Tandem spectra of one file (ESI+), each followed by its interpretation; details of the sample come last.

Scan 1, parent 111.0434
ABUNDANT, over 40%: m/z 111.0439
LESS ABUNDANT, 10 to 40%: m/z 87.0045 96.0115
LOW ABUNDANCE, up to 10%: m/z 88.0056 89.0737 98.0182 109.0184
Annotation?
Tentative composition C6H7O2+. A better scan would help confirm this. Eluted at 0.6 min.

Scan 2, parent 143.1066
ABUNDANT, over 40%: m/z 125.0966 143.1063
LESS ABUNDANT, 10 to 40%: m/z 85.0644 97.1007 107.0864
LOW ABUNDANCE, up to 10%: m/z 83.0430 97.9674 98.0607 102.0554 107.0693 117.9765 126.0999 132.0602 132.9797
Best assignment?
C8H15O2+; most likely C8H14O2 as [M+H]+. No structure assigned. A better scan would help confirm this. Estimated probability 0.86. Eluted at 0.9 min.
Possible structures for C8H14O2 [M+H]+ (probability): gamma-Octanolactone, CCCCC1CCC(=O)O1 0.31; 4-butyloxolan-2-one, CCCCC1COC(=O)C1 0.06; 3,4-diethyloxolan-2-one, CCC1COC(=O)C1CC 0.06; something else 0.57
Peak formulas, by exact mass: m/z 143.1063 C8H15O2+ precursor; m/z 125.0966 C8H13O+; m/z 107.0864 C8H11+; m/z 97.1007 C7H13+; m/z 85.0644 C5H9O+

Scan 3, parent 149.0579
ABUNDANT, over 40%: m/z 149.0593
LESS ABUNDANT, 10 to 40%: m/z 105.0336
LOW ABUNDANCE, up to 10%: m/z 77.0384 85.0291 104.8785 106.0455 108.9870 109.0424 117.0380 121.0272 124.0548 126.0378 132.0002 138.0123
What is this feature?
Neutral losses: C2H4 to 121.0272. Fragments with one fitting formula: 85.0291 C4H5O2+, 77.0384 C6H5+. Eluted at 1.2 min.

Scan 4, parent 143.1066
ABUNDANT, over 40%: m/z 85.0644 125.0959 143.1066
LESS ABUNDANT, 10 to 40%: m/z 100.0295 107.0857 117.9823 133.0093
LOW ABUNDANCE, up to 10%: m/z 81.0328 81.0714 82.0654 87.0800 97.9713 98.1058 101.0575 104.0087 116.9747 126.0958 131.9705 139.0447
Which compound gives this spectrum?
C8H15O2+; most likely C8H14O2 as [M+H]+. No structure assigned. A better scan would help confirm this. Estimated probability 0.74. Eluted at 0.9 min.
Peak formulas, by exact mass: m/z 143.1066 C8H15O2+ precursor; m/z 125.0959 C8H13O+; m/z 107.0857 C8H11+; m/z 87.0800 C5H11O+; m/z 85.0644 C5H9O+; m/z 81.0328 C5H5O+

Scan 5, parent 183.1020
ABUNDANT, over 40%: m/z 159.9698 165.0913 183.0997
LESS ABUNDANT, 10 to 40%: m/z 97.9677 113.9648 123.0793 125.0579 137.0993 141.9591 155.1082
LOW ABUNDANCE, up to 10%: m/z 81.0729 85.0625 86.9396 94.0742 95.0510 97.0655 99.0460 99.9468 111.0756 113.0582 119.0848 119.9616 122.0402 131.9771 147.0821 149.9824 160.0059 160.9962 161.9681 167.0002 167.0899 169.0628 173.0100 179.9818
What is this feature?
Neutral losses: H2O to 165.0913, CO to 155.1082. Fragments with one fitting formula: 119.0848 C9H11+, 97.0655 C6H9O+. Eluted at 1.5 min.

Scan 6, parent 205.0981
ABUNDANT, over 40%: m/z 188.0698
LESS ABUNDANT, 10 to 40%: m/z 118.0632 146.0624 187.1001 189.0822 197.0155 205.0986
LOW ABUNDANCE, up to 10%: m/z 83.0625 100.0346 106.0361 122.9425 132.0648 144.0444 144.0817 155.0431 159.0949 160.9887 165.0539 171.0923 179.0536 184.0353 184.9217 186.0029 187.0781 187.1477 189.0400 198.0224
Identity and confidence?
Tentative composition C11H13N2O2+. Estimated probability 0.83. Eluted at 0.8 min.
Possible structures for C11H12N2O2 [M+H]+ (probability): 2-(1H-indol-3-ylmethylamino)acetic acid, O=C(O)CNCc1c[nH]c2ccccc12 0.07; Tryptophan, NC(Cc1c[nH]c2ccccc12)C(=O)O 0.06; something else 0.87
Peak formulas, by exact mass: m/z 205.0986 C11H13N2O2+ precursor; m/z 188.0698 C11H10NO2+; m/z 144.0817 C10H10N+; m/z 144.0444 C9H6NO+

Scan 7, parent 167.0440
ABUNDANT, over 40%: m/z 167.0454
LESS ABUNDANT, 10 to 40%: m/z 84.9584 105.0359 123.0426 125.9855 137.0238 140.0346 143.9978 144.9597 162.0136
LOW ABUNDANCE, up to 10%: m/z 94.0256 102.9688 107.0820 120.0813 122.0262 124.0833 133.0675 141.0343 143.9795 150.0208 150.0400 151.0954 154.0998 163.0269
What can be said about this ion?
Tentative composition C7H7N2O3+. A better scan would help confirm this. Eluted at 0.7 min.

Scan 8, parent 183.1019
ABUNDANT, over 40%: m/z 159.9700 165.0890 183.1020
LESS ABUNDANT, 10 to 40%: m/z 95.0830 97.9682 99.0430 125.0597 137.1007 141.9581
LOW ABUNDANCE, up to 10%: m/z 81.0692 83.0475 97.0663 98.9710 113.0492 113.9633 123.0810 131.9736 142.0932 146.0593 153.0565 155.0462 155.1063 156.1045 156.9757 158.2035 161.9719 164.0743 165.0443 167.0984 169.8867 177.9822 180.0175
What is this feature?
Tentative composition C10H15O3+. Eluted at 1.5 min.

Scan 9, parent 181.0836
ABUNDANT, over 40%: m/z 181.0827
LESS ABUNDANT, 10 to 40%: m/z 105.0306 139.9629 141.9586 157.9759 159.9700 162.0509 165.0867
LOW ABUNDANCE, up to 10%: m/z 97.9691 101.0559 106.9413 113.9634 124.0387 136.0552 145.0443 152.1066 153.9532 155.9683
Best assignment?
Likely inorganic or metal-containing ion. A better scan would help confirm this. Estimated probability 0.78. Eluted at 1.1 min.

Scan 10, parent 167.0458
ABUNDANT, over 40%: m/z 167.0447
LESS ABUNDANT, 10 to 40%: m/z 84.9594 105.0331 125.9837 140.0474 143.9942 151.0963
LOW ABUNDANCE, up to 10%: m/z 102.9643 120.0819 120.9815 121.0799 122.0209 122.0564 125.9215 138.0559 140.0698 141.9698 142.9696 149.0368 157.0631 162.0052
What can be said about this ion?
Tentative composition C7H7N2O3+. A better scan would help confirm this. Eluted at 0.8 min.

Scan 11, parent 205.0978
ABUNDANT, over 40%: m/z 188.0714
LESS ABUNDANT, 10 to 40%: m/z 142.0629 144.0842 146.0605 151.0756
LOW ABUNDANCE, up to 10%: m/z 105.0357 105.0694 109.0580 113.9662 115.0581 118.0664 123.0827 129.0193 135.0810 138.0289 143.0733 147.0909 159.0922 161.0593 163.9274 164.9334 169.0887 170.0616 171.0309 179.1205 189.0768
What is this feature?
C11H13N2O2+; most likely C11H12N2O2 as [M+H]+. No structure assigned. Estimated probability 0.83. Eluted at 0.9 min.
Possible structures for C11H12N2O2 [M+H]+ (probability): Tryptophan, NC(Cc1c[nH]c2ccccc12)C(=O)O 0.22; something else 0.78
Peak formulas, by exact mass: m/z 188.0714 C11H10NO2+; m/z 161.0593 C10H9O2+; m/z 159.0922 C10H11N2+; m/z 151.0756 C9H11O2+; m/z 147.0909 C9H11N2+; m/z 146.0605 C9H8NO+; m/z 135.0810 C9H11O+; m/z 105.0694 C8H9+

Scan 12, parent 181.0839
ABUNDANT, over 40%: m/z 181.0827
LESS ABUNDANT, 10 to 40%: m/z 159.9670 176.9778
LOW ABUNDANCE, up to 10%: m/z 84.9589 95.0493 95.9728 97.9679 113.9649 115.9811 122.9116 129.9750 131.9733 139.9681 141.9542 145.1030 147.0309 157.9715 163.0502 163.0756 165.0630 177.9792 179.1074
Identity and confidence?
Likely inorganic or metal-containing ion. A better scan would help confirm this. Estimated probability 0.75. Eluted at 1.1 min.

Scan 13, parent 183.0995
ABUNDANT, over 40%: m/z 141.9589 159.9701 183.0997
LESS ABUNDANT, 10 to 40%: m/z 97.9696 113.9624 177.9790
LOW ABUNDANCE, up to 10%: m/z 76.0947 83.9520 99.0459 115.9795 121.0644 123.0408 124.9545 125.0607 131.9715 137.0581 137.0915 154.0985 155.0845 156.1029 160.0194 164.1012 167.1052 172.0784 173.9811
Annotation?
Likely inorganic or metal-containing ion. Estimated probability 0.80. Eluted at 0.9 min.

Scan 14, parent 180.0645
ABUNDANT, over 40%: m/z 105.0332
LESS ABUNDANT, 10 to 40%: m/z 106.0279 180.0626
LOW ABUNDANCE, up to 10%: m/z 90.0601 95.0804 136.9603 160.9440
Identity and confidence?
C9H10NO3+; most likely C9H9NO3 as [M+H]+. No structure assigned. A better scan would help confirm this. Estimated probability 0.86. Eluted at 1.5 min.
Possible structures for C9H9NO3 [M+H]+ (probability): Hippuric acid, O=C(O)CNC(=O)c1ccccc1 0.31; O=C(O)CNC=C1C=CC=CC1=O 0.03; something else 0.66
Peak formulas, by exact mass: m/z 106.0279 C6H4NO+; m/z 105.0332 C7H5O+

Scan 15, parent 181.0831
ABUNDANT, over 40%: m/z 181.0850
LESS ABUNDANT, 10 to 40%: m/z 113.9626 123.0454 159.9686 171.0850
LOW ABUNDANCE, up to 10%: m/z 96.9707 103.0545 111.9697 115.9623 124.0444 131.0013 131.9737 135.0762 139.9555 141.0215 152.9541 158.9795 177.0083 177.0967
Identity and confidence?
Likely inorganic or metal-containing ion. A better scan would help confirm this. Estimated probability 0.73. Eluted at 1.0 min.

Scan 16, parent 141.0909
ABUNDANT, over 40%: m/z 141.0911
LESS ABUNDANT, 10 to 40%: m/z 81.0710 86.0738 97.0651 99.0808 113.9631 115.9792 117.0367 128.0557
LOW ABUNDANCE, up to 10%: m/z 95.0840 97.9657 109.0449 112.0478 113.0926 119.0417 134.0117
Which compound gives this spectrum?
Ion formula C8H13O2+; adduct and structure open. Eluted at 1.1 min.

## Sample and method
Species: Homo sapiens
Mass spectrometer: maXis
Run details: material: feces
Title: Danone fermentation study
